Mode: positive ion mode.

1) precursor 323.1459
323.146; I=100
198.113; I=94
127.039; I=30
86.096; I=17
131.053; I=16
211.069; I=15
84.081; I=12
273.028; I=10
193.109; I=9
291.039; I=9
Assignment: [M+H]+ of C13H18N6O4; best candidate, uncertain: CCN(CC)CCNc1n[n+]([O-])c2cc([N+](=O)[O-])ccc2[n+]1[O-]. This scan alone may not settle the call. (p = 0.61). RT 2.3 min.
Candidates for C13H18N6O4 [M+H]+, with the chance of each: CCN(CC)CCNc1n[n+]([O-])c2cc([N+](=O)[O-])ccc2[n+]1[O-], p=61% | not listed, p=39%
Assigned peaks: 84.081 C5H10N+ | 86.096 C5H12N+ | 127.039 C6H7O3+ (loss of C7H12N6O) | 193.109 C9H13N4O+ (loss of C4H6N2O3) | 198.113 C10H16NO3+ (loss of C3H3N5O) | 323.146 C13H19N6O4+ (precursor)

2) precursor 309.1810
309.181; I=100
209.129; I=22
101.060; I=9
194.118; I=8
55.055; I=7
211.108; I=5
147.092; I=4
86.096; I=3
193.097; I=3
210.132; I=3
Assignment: C16H25N2O4+; most likely C16H24N2O4 as [M+H]+. No structure assigned. This scan alone may not settle the call. (p = 0.78). RT 2.3 min.
Assigned peaks: 55.055 C4H7+ | 86.096 C5H12N+ | 101.060 C5H9O2+ | 147.092 C9H11N2+ (loss of C7H14O4) | 193.097 C10H13N2O2+ (loss of C6H12O2) | 194.118 C11H16NO2+ (loss of C5H9NO2) | 209.129 C11H17N2O2+ (loss of C5H8O2) | 211.108 C10H15N2O3+ (loss of C6H10O) | 309.181 C16H25N2O4+ (precursor)

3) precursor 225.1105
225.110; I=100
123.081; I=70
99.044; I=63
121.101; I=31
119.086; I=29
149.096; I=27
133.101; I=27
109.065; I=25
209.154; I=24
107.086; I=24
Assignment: Best ion formula, uncertain: C10H18NaO4+. The call may need more than this one scan. (p = 0.57). RT 2.5 min.
Assigned peaks: 99.044 C5H7O2+ (loss of C5H11NaO2) | 107.086 C8H11+ (loss of C2H7NaO4) | 109.065 C7H9O+ (loss of C3H9NaO3) | 119.086 C9H11+ (loss of CH7NaO4) | 121.101 C9H13+ (loss of CH5NaO4) | 123.081 C8H11O+ (loss of C2H7NaO3) | 133.101 C10H13+ (loss of H5NaO4) | 149.096 C10H13O+ (loss of H5NaO3) | 225.110 C10H18NaO4+ (precursor)

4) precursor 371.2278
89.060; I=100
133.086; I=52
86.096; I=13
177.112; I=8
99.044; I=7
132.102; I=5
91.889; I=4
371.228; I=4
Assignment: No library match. No confident formula. Low-mass fragments fit 133.086 C6H13O3+, 99.044 C5H7O2+, 89.060 C4H9O2+, 86.096 C5H12N+. Commonly read as 133.086 (polyethylene glycol unit), 89.060 (polyethylene glycol unit), though other structures fit. RT 2.4 min.

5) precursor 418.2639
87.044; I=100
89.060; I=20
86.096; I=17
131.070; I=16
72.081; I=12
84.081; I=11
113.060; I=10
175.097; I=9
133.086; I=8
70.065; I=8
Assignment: Best ion formula, uncertain: C17H40NO10+. (p = 0.59). RT 2.5 min.
Candidates for C17H36O10 [M+NH4]+, with the chance of each: COC(O)COCCOCCOCCOCCOCCOCCOCCO, p=11% | not listed, p=89%
Assigned peaks: 87.044 C4H7O2+ | 89.060 C4H9O2+ | 113.060 C6H9O2+ | 131.070 C6H11O3+ | 133.086 C6H13O3+ | 175.097 C8H15O4+

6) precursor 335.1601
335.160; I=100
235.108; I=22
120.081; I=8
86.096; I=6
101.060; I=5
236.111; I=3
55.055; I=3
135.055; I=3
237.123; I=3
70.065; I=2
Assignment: C17H23N2O5+; most likely C17H22N2O5 as [M+H]+. No structure assigned. This scan alone may not settle the call. (p = 0.73). RT 2.4 min.
Assigned peaks: 55.055 C4H7+ | 70.065 C4H8N+ | 86.096 C5H12N+ | 101.060 C5H9O2+ | 120.081 C8H10N+ | 135.055 C7H7N2O+ | 235.108 C12H15N2O3+ (loss of C5H8O2) | 237.123 C12H17N2O3+ (loss of C5H6O2) | 335.160 C17H23N2O5+ (precursor)

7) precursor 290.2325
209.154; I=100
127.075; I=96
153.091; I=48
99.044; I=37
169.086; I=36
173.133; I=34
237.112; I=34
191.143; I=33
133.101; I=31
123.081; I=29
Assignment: Best ion formula, uncertain: C15H32NO4+. (p = 0.74). RT 2.5 min.
Assigned peaks: 99.044 C5H7O2+ (loss of C10H25NO2) | 123.081 C8H11O+ (loss of C7H21NO3) | 127.075 C7H11O2+ (loss of C8H21NO2) | 133.101 C10H13+ (loss of C5H19NO4) | 153.091 C9H13O2+ (loss of C6H19NO2) | 173.133 C13H17+ (loss of C2H15NO4) | 191.143 C13H19O+ (loss of C2H13NO3) | 209.154 C13H21O2+ (loss of C2H11NO2)

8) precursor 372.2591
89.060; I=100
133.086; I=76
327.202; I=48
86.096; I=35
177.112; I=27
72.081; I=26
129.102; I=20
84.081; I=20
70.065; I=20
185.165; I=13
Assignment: Composition C16H38NO8+; not identified further. This scan alone may not settle the call. (p = 0.94). RT 2.2 min.
Assigned peaks: 89.060 C4H9O2+ | 133.086 C6H13O3+ | 177.112 C8H17O4+ (loss of C8H21NO4) | 327.202 C14H31O8+ (loss of C2H7N)

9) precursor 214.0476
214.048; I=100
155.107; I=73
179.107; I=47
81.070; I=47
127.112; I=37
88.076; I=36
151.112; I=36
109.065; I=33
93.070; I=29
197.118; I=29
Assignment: Composition C10H9NNaO3+; not identified further. This ion alone may not settle the call. Much of the strong signal is not assigned to this ion. RT 2.4 min.

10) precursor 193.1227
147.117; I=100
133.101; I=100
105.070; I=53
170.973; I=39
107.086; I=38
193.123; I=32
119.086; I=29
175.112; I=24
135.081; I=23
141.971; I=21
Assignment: C12H17O2+; most likely C12H16O2 as [M+H]+. No structure assigned. (p = 0.88). RT 2.6 min.
Assigned peaks: 105.070 C8H9+ (loss of C4H8O2) | 107.086 C8H11+ (loss of C4H6O2) | 119.086 C9H11+ (loss of C3H6O2) | 133.101 C10H13+ (loss of C2H4O2) | 135.081 C9H11O+ (loss of C3H6O) | 147.117 C11H15+ (loss of CH2O2) | 175.112 C12H15O+ (loss of H2O) | 193.123 C12H17O2+ (precursor)

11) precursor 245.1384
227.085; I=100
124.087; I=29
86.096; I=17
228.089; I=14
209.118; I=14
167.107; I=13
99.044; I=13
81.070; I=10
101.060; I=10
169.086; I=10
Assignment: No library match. No confident formula. Mass differences fit 2 H2O to 209.118. Low-mass fragments fit 169.086 C9H13O3+, 167.107 C10H15O2+, 124.087 C6H10N3+, 101.060 C5H9O2+, 99.044 C5H7O2+, 86.096 C5H12N+, 81.070 C6H9+. Commonly read as 86.096 (leucine or isoleucine immonium), though other structures fit. RT 2.4 min.

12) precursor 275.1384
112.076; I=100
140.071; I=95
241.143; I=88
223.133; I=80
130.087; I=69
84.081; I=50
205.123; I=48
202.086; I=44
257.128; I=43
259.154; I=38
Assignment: C15H19N2O3+; most likely C15H18N2O3 as [M+H]+. No structure assigned. This scan alone may not settle the call. (p = 0.87). RT 2.5 min.
Assigned peaks: 84.081 C5H10N+ (loss of C10H9NO3) | 112.076 C6H10NO+ (loss of C9H9NO2) | 130.087 C6H12NO2+ (loss of C9H7NO) | 140.071 C7H10NO2+ (loss of C8H9NO) | 202.086 C12H12NO2+ (loss of C3H7NO) | 205.123 C13H17O2+ (loss of C2H2N2O) | 257.128 C15H17N2O2+ (loss of H2O)

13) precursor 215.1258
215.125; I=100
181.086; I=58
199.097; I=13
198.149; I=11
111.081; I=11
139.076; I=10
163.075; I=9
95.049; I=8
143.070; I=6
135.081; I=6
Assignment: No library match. No confident formula. Low-mass fragments fit 143.070 C7H11O3+, 139.076 C8H11O2+, 95.049 C6H7O+. RT 2.2 min.

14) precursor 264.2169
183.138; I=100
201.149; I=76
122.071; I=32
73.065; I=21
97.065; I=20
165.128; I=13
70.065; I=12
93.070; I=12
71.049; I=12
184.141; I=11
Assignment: C13H30NO4+; most likely C13H26O4 as [M+NH4]+. No structure assigned. (p = 0.74). RT 2.3 min.
Assigned peaks: 71.049 C4H7O+ (loss of C9H23NO3) | 73.065 C4H9O+ (loss of C9H21NO3) | 93.070 C7H9+ (loss of C6H21NO4) | 97.065 C6H9O+ (loss of C7H21NO3) | 165.128 C11H17O+ (loss of C2H13NO3) | 183.138 C11H19O2+ (loss of C2H11NO2) | 201.149 C11H21O3+ (loss of C2H9NO)

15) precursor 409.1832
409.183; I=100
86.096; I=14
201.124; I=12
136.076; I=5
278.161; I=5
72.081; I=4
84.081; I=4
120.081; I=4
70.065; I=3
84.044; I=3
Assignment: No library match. No confident formula. Low-mass fragments fit 136.076 C8H10NO+, 120.081 C8H10N+, 86.096 C5H12N+, 84.081 C5H10N+, 84.044 C4H6NO+, 72.081 C4H10N+, 70.065 C4H8N+. Commonly read as 136.076 (tyrosine immonium), 120.081 (phenylalanine immonium), 86.096 (leucine or isoleucine immonium), though other structures fit. RT 2.3 min.

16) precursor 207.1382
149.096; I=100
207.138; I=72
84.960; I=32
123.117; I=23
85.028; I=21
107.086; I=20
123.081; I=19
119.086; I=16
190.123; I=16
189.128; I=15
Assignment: C13H19O2+; most likely C13H18O2 as [M+H]+. No structure assigned. (p = 0.87). RT 2.3 min.
Candidates for C13H18O2 [M+H]+, with the chance of each: 3,5,5-trimethyl-4-[(E)-3-oxobut-1-enyl]cyclohex-3-en-1-one, CC(=O)C=CC1=C(C)CC(=O)CC1(C)C, p=7% | 4-Oxo-b-ionone, CC(=O)C=CC1=C(C)C(=O)CCC1(C)C, p=3% | not listed, p=90%
Assigned peaks: 85.028 C4H5O2+ (loss of C9H14) | 107.086 C8H11+ (loss of C5H8O2) | 119.086 C9H11+ (loss of C4H8O2) | 123.081 C8H11O+ (loss of C5H8O) | 123.117 C9H15+ (loss of C4H4O2) | 149.096 C10H13O+ (loss of C3H6O) | 189.128 C13H17O+ (loss of H2O) | 207.138 C13H19O2+ (precursor)

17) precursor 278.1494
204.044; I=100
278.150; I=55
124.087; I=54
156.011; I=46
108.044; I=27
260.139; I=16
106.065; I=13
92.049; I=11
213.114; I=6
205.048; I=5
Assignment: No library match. No confident formula. Mass differences fit H2O to 260.139. Low-mass fragments fit 124.087 C6H10N3+, 108.044 C6H6NO+, 106.065 C7H8N+, 92.049 C6H6N+. RT 2.3 min.

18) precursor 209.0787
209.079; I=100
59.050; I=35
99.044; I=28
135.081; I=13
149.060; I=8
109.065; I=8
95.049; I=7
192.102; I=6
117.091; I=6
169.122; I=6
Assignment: Best ion formula, uncertain: C9H14NaO4+. The call may need more than this one scan. (p = 0.67). RT 2.2 min.
Assigned peaks: 59.050 C3H7O+ (loss of C6H7NaO3) | 95.049 C6H7O+ (loss of C3H7NaO3) | 99.044 C5H7O2+ (loss of C4H7NaO2) | 109.065 C7H9O+ (loss of C2H5NaO3) | 117.091 C6H13O2+ (loss of C3HNaO2) | 135.081 C9H11O+ (loss of H3NaO3) | 149.060 C9H9O2+ (loss of H5NaO2) | 209.079 C9H14NaO4+ (precursor)

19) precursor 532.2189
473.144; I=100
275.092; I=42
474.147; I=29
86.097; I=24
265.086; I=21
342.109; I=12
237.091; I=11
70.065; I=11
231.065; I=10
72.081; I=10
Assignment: Best ion formula, uncertain: C27H34NO10+. This scan alone may not settle the call. (p = 0.64). RT 2.5 min.
Assigned peaks: 70.065 C4H8N+ | 72.081 C4H10N+ | 86.097 C5H12N+ | 231.065 C13H11O4+ | 237.091 C16H13O2+ | 265.086 C17H13O3+ | 275.092 C15H15O5+ | 342.109 C19H18O6+• | 473.144 C24H25O10+ (loss of C3H9N)

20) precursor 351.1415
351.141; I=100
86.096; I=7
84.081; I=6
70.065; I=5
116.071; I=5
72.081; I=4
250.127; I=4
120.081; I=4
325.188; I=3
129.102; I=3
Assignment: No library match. Formula candidates: C14H19N6O5+, score 0.11. Low-mass fragments fit 129.102 C6H13N2O+, 120.081 C8H10N+, 116.071 C5H10NO2+, 86.096 C5H12N+, 84.081 C5H10N+, 72.081 C4H10N+, 70.065 C4H8N+. Commonly read as 120.081 (phenylalanine immonium), 86.096 (leucine or isoleucine immonium), 84.081 (lysine or pipecolate immonium), though other structures fit. RT 2.5 min.

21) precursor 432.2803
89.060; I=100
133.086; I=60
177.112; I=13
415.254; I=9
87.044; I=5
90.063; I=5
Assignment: [M+NH4]+ of C18H38O10, probably Nonaethylene glycol, OCCOCCOCCOCCOCCOCCOCCOCCOCCO. (p = 0.88). RT 2.5 min.
Candidates for C18H38O10 [M+NH4]+, with the chance of each: Nonaethylene glycol, OCCOCCOCCOCCOCCOCCOCCOCCOCCO, p=88% | not listed, p=12%
Assigned peaks: 87.044 C4H7O2+ | 89.060 C4H9O2+ | 133.086 C6H13O3+ | 177.112 C8H17O4+ | 415.254 C18H39O10+ (loss of NH3)

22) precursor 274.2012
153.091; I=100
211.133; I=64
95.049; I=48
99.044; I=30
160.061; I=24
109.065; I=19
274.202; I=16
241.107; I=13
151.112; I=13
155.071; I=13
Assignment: Best ion formula, uncertain: C14H28NO4+. This scan alone may not settle the call. (p = 0.88). RT 2.3 min.
Assigned peaks: 95.049 C6H7O+ (loss of C8H21NO3) | 99.044 C5H7O2+ (loss of C9H21NO2) | 109.065 C7H9O+ (loss of C7H19NO3) | 160.061 C6H10NO4+ (loss of C8H18) | 211.133 C12H19O3+ (loss of C2H9NO) | 274.202 C14H28NO4+ (precursor)

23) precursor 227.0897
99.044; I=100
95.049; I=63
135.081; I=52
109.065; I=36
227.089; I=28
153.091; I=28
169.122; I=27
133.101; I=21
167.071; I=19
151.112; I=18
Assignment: Best ion formula, uncertain: C9H16NaO5+. This ion alone may not settle the call. (p = 0.72). RT 2.2 min.
Assigned peaks: 95.049 C6H7O+ (loss of C3H9NaO4) | 99.044 C5H7O2+ (loss of C4H9NaO3) | 109.065 C7H9O+ (loss of C2H7NaO4) | 135.081 C9H11O+ (loss of H5NaO4) | 153.091 C9H13O2+ (loss of H3NaO3) | 167.071 C9H11O3+ (loss of H5NaO2) | 227.089 C9H16NaO5+ (precursor)

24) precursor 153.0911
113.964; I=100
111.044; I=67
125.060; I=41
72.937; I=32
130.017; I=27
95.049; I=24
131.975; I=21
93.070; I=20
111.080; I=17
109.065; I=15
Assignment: Composition C9H13O2+; not identified further. RT 2.6 min.

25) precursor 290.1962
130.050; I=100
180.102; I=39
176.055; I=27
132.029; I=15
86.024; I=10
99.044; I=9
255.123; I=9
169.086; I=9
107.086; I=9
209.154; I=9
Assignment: Best ion formula, uncertain: C14H28NO5+. This scan alone may not settle the call. (p = 0.78). RT 2.3 min.
Assigned peaks: 86.024 C3H4NO2+ | 99.044 C5H7O2+ (loss of C9H21NO3) | 107.086 C8H11+ (loss of C6H17NO5) | 130.050 C5H8NO3+ (loss of C9H20O2) | 132.029 C4H6NO4+ (loss of C10H22O) | 176.055 C6H10NO5+ (loss of C8H18) | 209.154 C13H21O2+ (loss of CH7NO3)

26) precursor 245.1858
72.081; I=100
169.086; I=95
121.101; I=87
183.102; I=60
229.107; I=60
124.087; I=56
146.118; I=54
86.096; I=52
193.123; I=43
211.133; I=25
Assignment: Best ion formula, uncertain: C12H25N2O3+. (p = 0.63). RT 2.6 min.
Assigned peaks: 72.081 C4H10N+ (loss of C8H15NO3) | 86.096 C5H12N+ (loss of C7H13NO3) | 121.101 C9H13+ (loss of C3H12N2O3) | 146.118 C7H16NO2+ (loss of C5H9NO)

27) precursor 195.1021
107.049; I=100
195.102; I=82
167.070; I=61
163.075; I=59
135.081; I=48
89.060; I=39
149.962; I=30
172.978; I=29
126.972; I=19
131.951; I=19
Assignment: C11H15O3+; most likely C11H14O3 as [M+H]+. No structure assigned. This scan alone may not settle the call. (p = 0.88). RT 2.3 min.
Candidates for C11H14O3 [M+H]+, with the chance of each: 2,6-Dimethoxy-4-(1-propenyl)phenol, CC=Cc1cc(OC)c(O)c(OC)c1, p=33% | not listed, p=67%
Assigned peaks: 107.049 C7H7O+ (loss of C4H8O2) | 135.081 C9H11O+ (loss of C2H4O2) | 163.075 C10H11O2+ (loss of CH4O) | 167.070 C9H11O3+ (loss of C2H4) | 195.102 C11H15O3+ (precursor)

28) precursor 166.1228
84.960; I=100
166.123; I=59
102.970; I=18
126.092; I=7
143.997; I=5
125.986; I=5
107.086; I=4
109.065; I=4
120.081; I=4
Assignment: Composition C10H16NO+; not identified further. Much of the strong signal is not assigned to this ion. RT 2.5 min.

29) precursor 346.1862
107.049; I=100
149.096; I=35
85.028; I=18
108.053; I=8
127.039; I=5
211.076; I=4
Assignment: Tentatively Rhododendrin, CC(CCc1ccc(O)cc1)OC1OC(CO)C(O)C(O)C1O or a related isomer (C16H24O7, [M+NH4]+). (p = 0.70). RT 2.5 min.
Candidates for C16H24O7 [M+NH4]+, with the chance of each: Rhododendrin, CC(CCc1ccc(O)cc1)OC1OC(CO)C(O)C(O)C1O, p=70% | CC(O)CCc1ccc(OC2OC(CO)C(O)C(O)C2O)cc1, p=6% | not listed, p=24%
Assigned peaks: 85.028 C4H5O2+ | 107.049 C7H7O+ | 127.039 C6H7O3+ | 149.096 C10H13O+ (loss of C6H15NO6)

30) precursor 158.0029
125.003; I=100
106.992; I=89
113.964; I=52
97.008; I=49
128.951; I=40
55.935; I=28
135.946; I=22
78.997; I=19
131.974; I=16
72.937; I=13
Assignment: Probably not a sample metabolite as such: iron adduct ion, FeC5H10O2+. This scan alone may not settle the call. (p = 0.95). RT 2.3 min.
